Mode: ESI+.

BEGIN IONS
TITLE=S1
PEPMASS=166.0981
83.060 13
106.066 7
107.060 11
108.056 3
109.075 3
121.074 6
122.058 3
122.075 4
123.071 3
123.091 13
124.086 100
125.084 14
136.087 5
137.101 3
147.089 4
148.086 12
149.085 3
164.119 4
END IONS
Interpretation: Mass differences fit H2O to 148.086, C2H2O to 124.086, HNCO to 123.091. Fragments: 148.086 C8H10N3+, 124.086 C6H10N3+, 123.091 C7H11N2+, 107.060 C6H7N2+, 106.066 C7H8N+, 83.060 C4H7N2+. Likely formula C8H11N3O ([M+H]+, ion C8H12N3O+). Estimated probability 0.86. It comes off at 12.2 min.
Candidates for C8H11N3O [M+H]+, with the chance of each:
N-(2,5-dimethylpyrimidin-4-yl)acetamide, CC(=O)Nc1nc(C)ncc1C (in silico): 9%
CC(=O)Nc1cnc(C)nc1C (in silico): 4%
CC(=O)Nc1nc(C)cnc1C (in silico): 4%
none of these: 83%

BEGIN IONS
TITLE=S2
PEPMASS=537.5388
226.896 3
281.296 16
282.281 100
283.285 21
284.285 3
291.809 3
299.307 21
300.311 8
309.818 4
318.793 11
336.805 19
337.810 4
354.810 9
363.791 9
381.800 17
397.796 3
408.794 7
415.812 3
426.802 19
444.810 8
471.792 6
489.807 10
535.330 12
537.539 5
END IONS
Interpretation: Main product ions: 299.307 C18H39N2O+, 282.281 C18H36NO+, 281.296 C18H37N2+. Tentatively N-[2-(hexadecanoylamino)ethyl]hexadecanamide, CCCCCCCCCCCCCCCC(=O)NCCNC(=O)CCCCCCCCCCCCCCC or a related isomer (C34H68N2O2, [M+H]+). Estimated probability 0.65. It comes off at 11.3 min.
Candidates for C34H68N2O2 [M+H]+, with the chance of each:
N-[2-(hexadecanoylamino)ethyl]hexadecanamide, CCCCCCCCCCCCCCCC(=O)NCCNC(=O)CCCCCCCCCCCCCCC: 65%
none of these: 35%

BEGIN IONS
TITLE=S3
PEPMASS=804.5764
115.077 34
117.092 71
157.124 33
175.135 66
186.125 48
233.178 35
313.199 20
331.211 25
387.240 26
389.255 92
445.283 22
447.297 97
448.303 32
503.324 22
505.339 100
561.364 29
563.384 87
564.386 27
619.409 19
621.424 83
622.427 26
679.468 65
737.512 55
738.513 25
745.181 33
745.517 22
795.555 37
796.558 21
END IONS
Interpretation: Small ions: 115.077 C6H11O2+. It comes off at 9.8 min.

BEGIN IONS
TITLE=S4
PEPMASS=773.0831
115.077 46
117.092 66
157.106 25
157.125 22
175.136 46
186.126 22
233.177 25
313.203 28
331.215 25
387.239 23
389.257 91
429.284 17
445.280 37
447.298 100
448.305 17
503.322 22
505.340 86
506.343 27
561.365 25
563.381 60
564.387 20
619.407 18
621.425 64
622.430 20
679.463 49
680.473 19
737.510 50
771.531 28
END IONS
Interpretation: Small ions: 117.092 C6H13O2+, 115.077 C6H11O2+. It comes off at 9.6 min.

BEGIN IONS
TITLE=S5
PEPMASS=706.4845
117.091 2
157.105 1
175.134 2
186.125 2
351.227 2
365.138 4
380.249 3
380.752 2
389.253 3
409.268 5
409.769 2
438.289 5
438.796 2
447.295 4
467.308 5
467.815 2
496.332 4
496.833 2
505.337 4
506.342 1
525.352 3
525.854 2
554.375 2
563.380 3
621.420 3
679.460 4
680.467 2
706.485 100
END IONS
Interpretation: Candidate ion formulas, none certain: C40H69NO7P+ 0.16. It comes off at 11.8 min.

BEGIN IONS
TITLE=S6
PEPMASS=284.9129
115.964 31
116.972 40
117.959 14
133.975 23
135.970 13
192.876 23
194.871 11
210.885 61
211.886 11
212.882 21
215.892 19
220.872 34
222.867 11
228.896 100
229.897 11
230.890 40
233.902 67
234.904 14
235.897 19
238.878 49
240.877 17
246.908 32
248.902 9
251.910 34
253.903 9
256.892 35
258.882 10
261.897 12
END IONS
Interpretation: Reads as inorganic or metal-containing ion. Estimated probability 0.80. It comes off at 10.4 min.

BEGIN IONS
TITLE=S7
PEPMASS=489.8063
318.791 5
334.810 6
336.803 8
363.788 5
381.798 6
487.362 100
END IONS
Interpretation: Reads as inorganic or metal-containing ion. Estimated probability 0.80. It comes off at 11.9 min.

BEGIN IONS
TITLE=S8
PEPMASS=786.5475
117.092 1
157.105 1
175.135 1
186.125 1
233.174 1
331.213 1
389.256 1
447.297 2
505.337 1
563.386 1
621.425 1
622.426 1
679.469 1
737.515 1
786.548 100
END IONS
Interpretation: Likely the lipid PC O-36:6 (C44H78NO7P, [M+Na]+). Another ion of the same compound would help confirm this. Estimated probability 0.73. It comes off at 9.6 min.

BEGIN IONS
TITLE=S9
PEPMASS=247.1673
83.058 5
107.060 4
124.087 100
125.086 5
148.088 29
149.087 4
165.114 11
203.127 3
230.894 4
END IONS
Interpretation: Peaks explained: 165.114 C8H13N4+, 148.088 C8H10N3+, 124.087 C6H10N3+, 83.058 C4H7N2+. Ion formula probably C12H19N6+. Estimated probability 0.74. It comes off at 12.2 min.

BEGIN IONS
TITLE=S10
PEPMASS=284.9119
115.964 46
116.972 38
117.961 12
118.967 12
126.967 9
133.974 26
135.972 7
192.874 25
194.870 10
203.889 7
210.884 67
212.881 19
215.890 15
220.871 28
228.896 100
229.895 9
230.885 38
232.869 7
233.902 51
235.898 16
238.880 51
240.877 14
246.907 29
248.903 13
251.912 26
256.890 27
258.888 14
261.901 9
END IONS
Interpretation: Reads as inorganic or metal-containing ion. Estimated probability 0.80. It comes off at 11.5 min.

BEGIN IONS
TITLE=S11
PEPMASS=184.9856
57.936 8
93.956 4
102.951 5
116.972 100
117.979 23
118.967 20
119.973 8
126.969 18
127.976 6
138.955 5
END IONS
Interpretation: Reads as inorganic or metal-containing ion. Estimated probability 0.80. It comes off at 11.9 min.

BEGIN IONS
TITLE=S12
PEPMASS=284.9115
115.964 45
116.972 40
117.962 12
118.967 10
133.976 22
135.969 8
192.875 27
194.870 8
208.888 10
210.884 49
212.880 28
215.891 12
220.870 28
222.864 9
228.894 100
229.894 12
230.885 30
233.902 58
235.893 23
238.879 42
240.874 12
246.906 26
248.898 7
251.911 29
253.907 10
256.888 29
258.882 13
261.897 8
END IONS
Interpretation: Reads as inorganic or metal-containing ion. Estimated probability 0.80. It comes off at 12.0 min.

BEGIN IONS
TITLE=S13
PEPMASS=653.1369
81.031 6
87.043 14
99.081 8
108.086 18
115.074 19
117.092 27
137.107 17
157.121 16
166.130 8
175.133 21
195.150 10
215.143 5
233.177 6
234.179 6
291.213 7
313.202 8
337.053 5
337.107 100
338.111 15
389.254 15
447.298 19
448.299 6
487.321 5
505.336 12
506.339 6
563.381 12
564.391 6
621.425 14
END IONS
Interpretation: Small ions: 137.107 C8H13N2+, 87.043 C4H7O2+. It comes off at 11.1 min.

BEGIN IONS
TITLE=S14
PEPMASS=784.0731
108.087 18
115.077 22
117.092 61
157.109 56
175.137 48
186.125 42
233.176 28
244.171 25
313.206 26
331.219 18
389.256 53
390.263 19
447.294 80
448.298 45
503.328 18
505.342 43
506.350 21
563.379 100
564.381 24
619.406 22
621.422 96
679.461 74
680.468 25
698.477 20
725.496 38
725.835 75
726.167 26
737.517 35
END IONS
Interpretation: Small ions: 117.092 C6H13O2+, 115.077 C6H11O2+. It comes off at 9.6 min.

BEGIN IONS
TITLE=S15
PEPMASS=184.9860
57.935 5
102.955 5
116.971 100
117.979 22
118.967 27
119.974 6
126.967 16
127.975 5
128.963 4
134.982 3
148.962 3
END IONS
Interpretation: Reads as inorganic or metal-containing ion. Estimated probability 0.80. It comes off at 12.2 min.

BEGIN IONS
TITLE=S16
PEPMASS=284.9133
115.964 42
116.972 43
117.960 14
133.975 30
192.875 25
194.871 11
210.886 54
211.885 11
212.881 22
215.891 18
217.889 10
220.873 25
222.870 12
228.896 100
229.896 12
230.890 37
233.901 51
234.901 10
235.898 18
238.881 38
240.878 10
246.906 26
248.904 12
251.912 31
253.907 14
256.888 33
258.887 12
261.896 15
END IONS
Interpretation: Reads as inorganic or metal-containing ion. Estimated probability 0.80. It comes off at 11.0 min.

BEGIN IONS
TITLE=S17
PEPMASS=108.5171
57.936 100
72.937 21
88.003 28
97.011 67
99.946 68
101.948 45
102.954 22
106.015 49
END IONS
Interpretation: Reads as inorganic or metal-containing ion. A better scan would help confirm this. Estimated probability 0.71. It comes off at 12.2 min.

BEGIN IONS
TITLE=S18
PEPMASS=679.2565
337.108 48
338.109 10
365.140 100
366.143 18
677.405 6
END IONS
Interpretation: Candidate ion formulas, none certain: C33H43O15+ 0.21; C31H44NaO15+ 0.11. It comes off at 10.0 min.

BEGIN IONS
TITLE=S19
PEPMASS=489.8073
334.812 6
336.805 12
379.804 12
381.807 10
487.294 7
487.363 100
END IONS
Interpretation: Reads as inorganic or metal-containing ion. Estimated probability 0.80. It comes off at 11.2 min.

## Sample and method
Organism or sample type: Homo sapiens
Mass spectrometer: maXis
Preparation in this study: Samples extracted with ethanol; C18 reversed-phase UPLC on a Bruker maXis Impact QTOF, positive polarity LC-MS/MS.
Clinical group: healthy late preterm infant
Material: skin swab
Method: C18 RP-UPLC maXis Impact positive mode
Keywords: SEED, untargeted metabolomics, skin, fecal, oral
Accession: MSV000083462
